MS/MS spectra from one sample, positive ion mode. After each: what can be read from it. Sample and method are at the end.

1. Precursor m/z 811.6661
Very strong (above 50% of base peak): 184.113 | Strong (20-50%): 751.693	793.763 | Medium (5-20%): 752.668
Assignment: Ion formula probably C47H92N2O6P+. RT 22.5 min.

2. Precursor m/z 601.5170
Very strong (above 50% of base peak): 601.518 [C39H69O4+ (precursor)] | Medium (5-20%): 95.085 [C7H11+]	97.101 [C7H13+]	109.101 [C8H13+]	121.101 [C9H13+]	123.117 [C9H15+]	135.117 [C10H15+]	137.132 [C10H17+]	149.132 [C11H17+]	263.237 [C18H31O+]	265.252 [C18H33O+]	527.482 [C36H63O2+ loss of C3H6O2]	545.492 [C36H65O3+ loss of C3H4O] | Weak (below 5%): 163.148 [C12H19+]
Assignment: Ion formula probably C39H69O4+. RT 22.5 min.

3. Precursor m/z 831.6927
Very strong (above 50% of base peak): 184.073 [C5H15NO4P+] | Medium (5-20%): 813.762
Assignment: Likely formula C47H95N2O7P ([M+H]+, ion C47H96N2O7P+). RT 22.6 min.

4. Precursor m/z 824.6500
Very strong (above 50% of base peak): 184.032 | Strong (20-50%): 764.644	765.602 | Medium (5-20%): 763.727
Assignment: Ion formula probably C48H91NO7P+. A better scan would help confirm this. RT 22.7 min.

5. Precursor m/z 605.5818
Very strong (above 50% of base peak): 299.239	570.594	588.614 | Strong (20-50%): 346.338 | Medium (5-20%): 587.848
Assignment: Reads as inorganic or metal-containing ion. A better scan would help confirm this. RT 22.7 min.

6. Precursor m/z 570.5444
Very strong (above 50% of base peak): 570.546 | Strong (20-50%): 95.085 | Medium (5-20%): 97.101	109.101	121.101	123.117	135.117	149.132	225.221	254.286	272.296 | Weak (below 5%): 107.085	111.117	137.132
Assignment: Fragments with one fitting formula: 149.132 C11H17+, 137.132 C10H17+, 135.117 C10H15+, 123.117 C9H15+, 121.101 C9H13+, 111.117 C8H15+, 109.101 C8H13+, 107.085 C8H11+, 97.101 C7H13+, 95.085 C7H11+. RT 22.7 min.

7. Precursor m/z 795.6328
Very strong (above 50% of base peak): 612.568 | Strong (20-50%): 613.572	736.561 [C41H80NNaO6P+ loss of C3H9N] | Medium (5-20%): 146.982 [C2H5NaO4P+]	737.565
Assignment: Likely formula C44H89N2O6P ([M+Na]+, ion C44H89N2NaO6P+). Class: Sphingolipids. RT 22.7 min.

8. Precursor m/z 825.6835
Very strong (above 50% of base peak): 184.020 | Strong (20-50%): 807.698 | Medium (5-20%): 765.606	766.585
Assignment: Ion formula probably C48H94N2O6P+. A better scan would help confirm this. RT 22.8 min.

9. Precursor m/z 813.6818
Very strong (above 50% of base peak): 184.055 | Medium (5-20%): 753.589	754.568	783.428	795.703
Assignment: Ion formula probably C47H94N2O6P+. Some main peaks are unassigned, so the spectrum may be mixed. RT 22.8 min.

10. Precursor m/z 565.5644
Very strong (above 50% of base peak): 282.279 [C18H36NO+]	310.310 [C20H40NO+] | Strong (20-50%): 281.295 [C18H37N2+]	299.305 [C18H39N2O+]	309.326 [C20H41N2+]	327.337 [C20H43N2O+]
Assignment: [M+H]+ of C36H72N2O2; probably N-[2-(hexadecanoylamino)ethyl]octadecanamide, CCCCCCCCCCCCCCCCCC(=O)NCCNC(=O)CCCCCCCCCCCCCCC or a near isomer. Class: Fatty Acyls. RT 22.9 min.
Structure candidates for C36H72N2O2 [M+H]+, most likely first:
  N-[2-(hexadecanoylamino)ethyl]octadecanamide, CCCCCCCCCCCCCCCCCC(=O)NCCNC(=O)CCCCCCCCCCCCCCC: 0.73
  not listed: 0.27

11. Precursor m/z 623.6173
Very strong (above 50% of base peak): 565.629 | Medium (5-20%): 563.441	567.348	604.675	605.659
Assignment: Reads as inorganic or metal-containing ion. A better scan would help confirm this. RT 22.9 min.

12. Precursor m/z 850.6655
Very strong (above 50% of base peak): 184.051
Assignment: Likely the lipid PC 42:3 (C50H94NO8P, [M+H-H2O]+). RT 22.9 min.

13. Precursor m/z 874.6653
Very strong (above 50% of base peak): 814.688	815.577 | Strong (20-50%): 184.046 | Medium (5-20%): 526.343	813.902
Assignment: Ion formula probably C52H93NO7P+. A better scan would help confirm this. RT 22.9 min.

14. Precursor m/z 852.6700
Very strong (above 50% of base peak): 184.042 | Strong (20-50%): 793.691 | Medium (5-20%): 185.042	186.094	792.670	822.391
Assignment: Ion formula probably C50H93NO7P+. The selected precursor is its M+2 isotope peak. RT 23.0 min.

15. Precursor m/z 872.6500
Very strong (above 50% of base peak): 813.576 [C47H83NaO7P+ loss of C3H9N] | Strong (20-50%): 689.582	872.650 [C50H92NNaO7P+ (precursor)] | Medium (5-20%): 146.982 [C2H5NaO4P+]	667.601	690.588	814.580
Assignment: Likely formula C50H92NO7P ([M+Na]+, ion C50H92NNaO7P+). Class: Glycerophospholipids. RT 23.0 min.

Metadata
Sample origin: Homo sapiens
Instrument: LTQ Velos ETD
Study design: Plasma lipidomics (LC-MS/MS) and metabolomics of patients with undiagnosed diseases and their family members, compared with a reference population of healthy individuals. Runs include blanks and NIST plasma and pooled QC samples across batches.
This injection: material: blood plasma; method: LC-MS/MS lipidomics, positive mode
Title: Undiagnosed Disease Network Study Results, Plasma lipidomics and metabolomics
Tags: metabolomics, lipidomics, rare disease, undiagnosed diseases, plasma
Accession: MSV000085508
